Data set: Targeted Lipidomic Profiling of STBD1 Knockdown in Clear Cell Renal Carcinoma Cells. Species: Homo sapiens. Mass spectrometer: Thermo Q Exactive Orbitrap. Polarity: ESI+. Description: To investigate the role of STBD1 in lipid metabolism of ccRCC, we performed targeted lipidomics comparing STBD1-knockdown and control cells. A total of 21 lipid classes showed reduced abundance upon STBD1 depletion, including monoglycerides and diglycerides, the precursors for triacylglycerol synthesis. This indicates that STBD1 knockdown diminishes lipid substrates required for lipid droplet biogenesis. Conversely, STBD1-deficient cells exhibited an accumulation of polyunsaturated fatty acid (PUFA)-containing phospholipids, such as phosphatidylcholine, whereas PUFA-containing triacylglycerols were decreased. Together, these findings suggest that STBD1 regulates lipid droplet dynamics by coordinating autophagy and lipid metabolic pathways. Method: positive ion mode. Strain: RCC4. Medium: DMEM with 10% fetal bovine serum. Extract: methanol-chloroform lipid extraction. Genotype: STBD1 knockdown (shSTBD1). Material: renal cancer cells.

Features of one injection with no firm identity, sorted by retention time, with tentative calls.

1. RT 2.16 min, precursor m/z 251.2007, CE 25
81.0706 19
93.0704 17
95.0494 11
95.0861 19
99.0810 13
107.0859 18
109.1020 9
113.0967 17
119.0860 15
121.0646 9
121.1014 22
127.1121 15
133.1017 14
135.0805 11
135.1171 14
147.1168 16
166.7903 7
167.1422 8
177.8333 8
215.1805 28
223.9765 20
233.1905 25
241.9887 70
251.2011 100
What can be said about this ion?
Assigned ions: 233.1905 C16H25O+, 215.1805 C16H23+, 121.1014 C9H13+. The ion is C16H27O2+. Confidence 0.91.

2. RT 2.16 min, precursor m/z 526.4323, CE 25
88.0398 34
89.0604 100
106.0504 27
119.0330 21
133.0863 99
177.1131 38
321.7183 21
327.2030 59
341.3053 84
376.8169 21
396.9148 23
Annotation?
Ion formula probably C27H60NO8+. Confidence 0.80.

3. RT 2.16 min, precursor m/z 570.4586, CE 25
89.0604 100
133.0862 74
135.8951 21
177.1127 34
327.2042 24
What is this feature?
Fragments: 133.0862 C6H13O3+, 89.0604 C4H9O2+. Ion formula probably C29H64NO9+. Confidence 0.64.

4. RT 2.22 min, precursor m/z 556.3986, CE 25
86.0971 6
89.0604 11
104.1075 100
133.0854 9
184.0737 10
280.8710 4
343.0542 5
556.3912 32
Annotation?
Small ions: 104.1075 C5H14NO+, 89.0604 C4H9O2+, 86.0971 C5H12N+.

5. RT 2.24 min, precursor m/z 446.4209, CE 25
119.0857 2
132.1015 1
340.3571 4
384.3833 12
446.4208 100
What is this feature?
Ion formula probably C26H56NO4+. This scan alone may not settle the call.

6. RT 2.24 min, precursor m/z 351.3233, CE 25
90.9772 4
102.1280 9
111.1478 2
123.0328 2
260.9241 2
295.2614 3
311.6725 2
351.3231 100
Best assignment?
Neutral losses: C4H8 to 295.2614. Small ions: 102.1280 C6H16N+.

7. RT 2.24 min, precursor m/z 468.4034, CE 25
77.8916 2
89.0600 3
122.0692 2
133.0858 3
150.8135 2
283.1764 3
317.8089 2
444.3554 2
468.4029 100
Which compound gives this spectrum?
Ion formula probably C26H55NNaO4+. This ion alone may not settle the call.

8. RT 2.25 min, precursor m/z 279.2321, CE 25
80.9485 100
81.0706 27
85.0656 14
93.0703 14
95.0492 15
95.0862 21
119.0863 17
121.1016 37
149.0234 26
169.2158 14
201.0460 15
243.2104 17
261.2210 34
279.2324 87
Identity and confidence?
Fragments: 121.1016 C9H13+, 119.0863 C9H11+, 95.0862 C7H11+, 81.0706 C6H9+. The ion is C18H31O2+.

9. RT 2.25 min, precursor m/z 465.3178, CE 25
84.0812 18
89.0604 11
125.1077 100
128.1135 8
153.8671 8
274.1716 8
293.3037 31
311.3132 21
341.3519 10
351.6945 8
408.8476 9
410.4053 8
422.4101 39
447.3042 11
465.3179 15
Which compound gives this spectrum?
Ion formula probably C23H47NO6P+. The selected precursor is its M+1 isotope peak. The spectrum may be mixed.

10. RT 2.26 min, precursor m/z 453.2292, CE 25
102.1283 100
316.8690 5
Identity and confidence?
Candidate ion formulas, none certain: C28H29N4O2+ 0.16. Small ions: 102.1283 C6H16N+.

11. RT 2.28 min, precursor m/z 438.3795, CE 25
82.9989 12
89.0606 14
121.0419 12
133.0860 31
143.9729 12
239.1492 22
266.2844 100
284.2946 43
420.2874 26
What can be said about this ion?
Ion formula probably C23H52NO6+. This scan alone may not settle the call. The spectrum may be mixed.

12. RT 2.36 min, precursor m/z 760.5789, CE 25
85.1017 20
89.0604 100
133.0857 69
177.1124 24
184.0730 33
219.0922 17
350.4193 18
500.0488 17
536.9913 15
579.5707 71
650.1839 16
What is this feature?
Small ions: 89.0604 C4H9O2+, 85.1017 C6H13+.

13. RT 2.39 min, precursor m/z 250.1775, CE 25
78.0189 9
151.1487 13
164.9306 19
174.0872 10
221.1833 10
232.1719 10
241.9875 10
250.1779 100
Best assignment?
Ion formula probably C13H25NNaO2+. This ion alone may not settle the call.

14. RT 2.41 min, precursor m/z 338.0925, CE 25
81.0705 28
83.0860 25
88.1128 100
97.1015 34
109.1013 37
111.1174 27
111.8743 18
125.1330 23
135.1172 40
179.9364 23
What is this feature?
Small ions: 135.1172 C10H15+, 109.1013 C8H13+, 97.1015 C7H13+, 88.1128 C5H14N+, 81.0705 C6H9+. The spectrum may be mixed.

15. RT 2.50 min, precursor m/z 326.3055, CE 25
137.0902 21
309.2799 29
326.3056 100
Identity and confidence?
The ion is C20H40NO2+. This scan alone may not settle the call. Confidence 0.97.
